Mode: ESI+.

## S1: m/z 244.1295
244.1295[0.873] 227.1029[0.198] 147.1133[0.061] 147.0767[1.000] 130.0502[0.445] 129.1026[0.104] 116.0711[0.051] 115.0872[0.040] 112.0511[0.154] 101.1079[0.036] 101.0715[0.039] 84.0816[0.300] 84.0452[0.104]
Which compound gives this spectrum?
Neutral losses: NH3 to 227.1029. [M+H]+ of C10H17N3O4; probably Pro-Gln, NC(=O)CCC(NC(=O)C1CCCN1)C(=O)O or a near isomer. Likely class: Carboxylic acids and derivatives. RT = 0.6 min.
Chance of each structure for C10H17N3O4 [M+H]+: Pro-Gln, NC(=O)CCC(NC(=O)C1CCCN1)C(=O)O 0.82 | not listed 0.18

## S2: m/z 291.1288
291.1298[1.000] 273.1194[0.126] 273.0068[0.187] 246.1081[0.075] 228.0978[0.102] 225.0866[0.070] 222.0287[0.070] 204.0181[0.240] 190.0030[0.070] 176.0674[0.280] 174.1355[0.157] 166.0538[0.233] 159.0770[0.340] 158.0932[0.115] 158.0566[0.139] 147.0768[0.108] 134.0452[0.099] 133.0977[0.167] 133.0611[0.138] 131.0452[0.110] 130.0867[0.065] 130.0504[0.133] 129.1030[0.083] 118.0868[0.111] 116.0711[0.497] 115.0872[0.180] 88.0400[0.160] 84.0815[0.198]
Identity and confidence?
Neutral losses: H2O to 273.1194, CH3NO to 246.1081. Low-mass fragments fit 159.0770 C6H11N2O3+, 133.0977 C5H13N2O2+, 116.0711 C5H10NO2+, 115.0872 C5H11N2O+, 84.0815 C5H10N+. Possible markers: 84.0815 (lysine or pipecolate immonium). RT = 0.6 min

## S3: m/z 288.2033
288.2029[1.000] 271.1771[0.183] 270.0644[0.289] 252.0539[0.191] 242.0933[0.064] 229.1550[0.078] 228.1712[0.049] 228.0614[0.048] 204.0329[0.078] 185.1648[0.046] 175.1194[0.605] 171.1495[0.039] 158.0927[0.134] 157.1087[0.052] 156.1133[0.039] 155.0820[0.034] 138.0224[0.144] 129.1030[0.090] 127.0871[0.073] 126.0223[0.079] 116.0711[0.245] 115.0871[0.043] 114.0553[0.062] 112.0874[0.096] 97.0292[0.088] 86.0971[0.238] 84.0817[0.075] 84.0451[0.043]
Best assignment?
Neutral losses: NH3 to 271.1771. [M+H]+ of C12H25N5O3; probably isoleucylarginine, CCC(C)C(N)C(=O)NC(CCCN=C(N)N)C(=O)O or a near isomer. Likely class: Carboxylic acids and derivatives. RT = 0.6 min.
Chance of each structure for C12H25N5O3 [M+H]+: LR dipeptide, CC(C)CC(N)C(=O)NC(CCCN=C(N)N)C(=O)O 0.24 | isoleucylarginine, CCC(C)C(N)C(=O)NC(CCCN=C(N)N)C(=O)O 0.13 | not listed 0.63

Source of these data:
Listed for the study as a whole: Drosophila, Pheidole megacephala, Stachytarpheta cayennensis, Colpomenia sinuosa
Instrument: Q Exactive
Sample: material: insect; extract: methanol-water (4:1); latitude and longitude as deposited: 21.64 N, 158.06 W; method: C18 reverse phase, positive mode, Q Exactive
Data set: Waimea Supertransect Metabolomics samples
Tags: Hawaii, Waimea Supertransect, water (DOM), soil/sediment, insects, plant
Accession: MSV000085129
